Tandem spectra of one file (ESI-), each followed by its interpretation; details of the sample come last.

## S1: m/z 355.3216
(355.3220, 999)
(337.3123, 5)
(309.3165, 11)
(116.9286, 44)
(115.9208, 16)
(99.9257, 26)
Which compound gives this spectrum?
Tentative composition C22H43O3-.

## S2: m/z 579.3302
(579.3306, 999) (C28H52O10P- precursor)
(391.2259, 30)
(323.0902, 22)
(255.2331, 247) (C16H31O2-)
(187.0977, 66) (C9H15O4-)
(152.9960, 121) (C3H6O5P-)
(125.0972, 32)
(78.9589, 954) (O3P-)
Identity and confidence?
Probably PA 25:1;O2, C28H53O10P, as [M-H]-.

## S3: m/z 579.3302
(579.3309, 999) (C28H52O10P- precursor)
(409.2373, 18)
(391.2264, 36)
(323.0894, 25)
(255.2332, 224) (C16H31O2-)
(187.0977, 67) (C9H15O4-)
(152.9960, 120) (C3H6O5P-)
(125.0973, 39) (C8H13O-)
(96.9698, 15)
(78.9589, 929) (O3P-)
Identity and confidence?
Probably PA 25:1;O2, C28H53O10P, as [M-H]-.

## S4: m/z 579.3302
(579.3301, 999) (C28H52O10P- precursor)
(255.2331, 231) (C16H31O2-)
(187.0976, 70) (C9H15O4-)
(152.9958, 139) (C3H6O5P-)
(125.0972, 49) (C8H13O-)
(78.9589, 965) (O3P-)
What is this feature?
Probably PA 25:1;O2, C28H53O10P, as [M-H]-.

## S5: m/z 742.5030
(742.5045, 662) (C40H73NO9P- precursor)
(480.2707, 35)
(281.2486, 56) (C18H33O2-)
(279.2329, 999) (C18H31O2-)
(255.2330, 431) (C16H31O2-)
(168.0068, 31)
(152.9960, 97) (C3H6O5P-)
(96.9695, 33)
(78.9590, 407) (O3P-)
What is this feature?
Tentative composition C40H73NO9P-.

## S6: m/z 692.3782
(692.3793, 999) (C33H59NO12P- precursor)
(664.3849, 16) (C32H59NO11P- loss of CO)
(620.3937, 45) (C31H59NO9P- loss of C2O3)
(255.2331, 69) (C16H31O2-)
(152.9959, 37) (C3H6O5P-)
Which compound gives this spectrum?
Tentatively the lipid PS 27:2;O2 (C33H60NO12P, [M-H]-).

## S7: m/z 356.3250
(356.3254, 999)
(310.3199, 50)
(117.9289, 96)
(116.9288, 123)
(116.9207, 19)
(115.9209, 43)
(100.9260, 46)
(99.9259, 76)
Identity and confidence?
Tentative composition C22H43O3-. The selected precursor is its M+1 isotope peak.

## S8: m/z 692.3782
(692.3790, 999) (C33H59NO12P- precursor)
(620.3932, 54) (C31H59NO9P- loss of C2O3)
(391.2260, 15)
(255.2328, 63) (C16H31O2-)
(228.1602, 12)
(171.1029, 14)
(152.9957, 38)
(96.9695, 20)
(78.9589, 977) (O3P-)
Annotation?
Ion C33H59NO12P-, likely [M-H]- of C33H60NO12P; structure open. Class: Glycerophospholipids.

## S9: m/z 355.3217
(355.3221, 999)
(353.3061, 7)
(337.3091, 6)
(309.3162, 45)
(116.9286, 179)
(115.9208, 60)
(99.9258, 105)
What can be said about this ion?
Tentative composition C22H43O3-.

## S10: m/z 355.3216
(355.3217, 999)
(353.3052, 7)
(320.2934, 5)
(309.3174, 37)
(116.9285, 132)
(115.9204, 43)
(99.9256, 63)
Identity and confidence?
Tentative composition C22H43O3-.

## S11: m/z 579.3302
(579.3284, 999) (C28H52O10P- precursor)
(255.2333, 228) (C16H31O2-)
(187.0976, 82) (C9H15O4-)
(152.9959, 117) (C3H6O5P-)
(78.9589, 813) (O3P-)
Best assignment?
Probably PA 25:1;O2, C28H53O10P, as [M-H]-.

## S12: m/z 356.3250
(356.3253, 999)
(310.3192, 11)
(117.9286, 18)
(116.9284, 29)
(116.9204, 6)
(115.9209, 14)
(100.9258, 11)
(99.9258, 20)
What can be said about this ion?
Tentative composition C22H43O3-. The selected precursor is its M+1 isotope peak.

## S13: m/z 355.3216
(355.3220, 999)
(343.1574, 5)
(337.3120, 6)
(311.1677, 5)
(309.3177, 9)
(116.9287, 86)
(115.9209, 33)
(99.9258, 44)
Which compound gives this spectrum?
Tentative composition C22H43O3-.

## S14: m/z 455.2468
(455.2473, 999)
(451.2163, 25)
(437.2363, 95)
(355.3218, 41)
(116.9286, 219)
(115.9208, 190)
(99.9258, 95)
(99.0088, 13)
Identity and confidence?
Precursor loses H2O to 437.2363. Fragments with one fitting formula: 99.0088 C4H3O3-.

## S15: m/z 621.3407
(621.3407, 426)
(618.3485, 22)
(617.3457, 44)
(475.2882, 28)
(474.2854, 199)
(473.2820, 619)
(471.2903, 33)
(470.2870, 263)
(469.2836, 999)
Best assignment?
The ion is C30H54O11P-. This scan alone may not settle the call.

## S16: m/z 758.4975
(758.4975, 227) (C40H73NO10P- precursor)
(756.5181, 56)
(755.3419, 13)
(754.3494, 20)
(753.3433, 45)
(752.3502, 37)
(751.3466, 128)
(750.3536, 34)
(749.3492, 88)
(698.4835, 77)
(697.4785, 221)
(696.4689, 429)
(695.4655, 999) (C39H68O8P- loss of CH5NO2)
(634.3724, 43) (C31H57NO10P- loss of C9H16)
(444.3200, 15)
(443.3168, 60) (C28H43O4-)
(410.2387, 30)
(409.2360, 166) (C19H38O7P-)
(340.2034, 15)
(339.1996, 80)
(326.1875, 22)
(325.1841, 106) (C24H23N-•)
(312.1720, 16)
(311.1686, 92)
Which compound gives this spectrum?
Tentative composition C40H73NO10P-.

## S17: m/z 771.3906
(771.3907, 20) (C35H64O16P- precursor)
(758.4973, 23)
(751.3459, 13)
(745.5015, 13)
(743.5067, 19)
(742.5031, 36)
(739.5120, 15)
(738.5076, 33)
(357.3282, 28)
(356.3251, 235)
(355.3218, 999) (C22H43O3-)
Best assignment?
Tentatively the lipid PI 25:1;O (C34H63O14P, [M+HCOO]-). This ion alone may not settle the call.

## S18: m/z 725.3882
(725.3889, 999) (C34H62O14P- precursor)
(571.2902, 5)
(553.2775, 26) (C25H46O11P- loss of C9H16O3)
(469.1465, 6)
(391.2256, 27) (C19H36O6P-)
(315.0500, 5)
(307.0952, 7)
(297.0389, 7)
(259.0223, 8)
(255.2331, 180) (C16H31O2-)
(241.0120, 108) (C6H10O8P-)
(223.0017, 21) (C6H8O7P-)
(171.1028, 221) (C9H15O3-)
(152.9958, 46) (C3H6O5P-)
(96.9697, 22) (H2O4P-)
(78.9589, 65) (O3P-)
What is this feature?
Tentatively the lipid PI 25:1;O (C34H63O14P, [M-H]-).

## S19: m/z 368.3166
(368.3175, 999) (C22H42NO3- precursor)
(324.3275, 45) (C21H42NO- loss of CO2)
(130.0874, 430) (C6H12NO2-)
(84.0453, 10)
Best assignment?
Tentatively Leu-C16:0, CCCCCCCCCCCCCCCC(=O)NC(CC(C)C)C(=O)O or a related isomer (C22H43NO3, [M-H]-).
Candidates for C22H43NO3 [M-H]-, with the chance of each: Leu-C16:0, CCCCCCCCCCCCCCCC(=O)NC(CC(C)C)C(=O)O, p=0.51; N-Palmitoyl isoleucine, CCCCCCCCCCCCCCCC(=O)NC(C(=O)O)C(C)CC, p=0.14; 6-(hexadecanoylamino)hexanoic acid, CCCCCCCCCCCCCCCC(=O)NCCCCCC(=O)O, p=0.09; 2-(hexadecanoylamino)hexanoic acid, CCCCCCCCCCCCCCCC(=O)NC(CCCC)C(=O)O, p=0.04; other, p=0.22
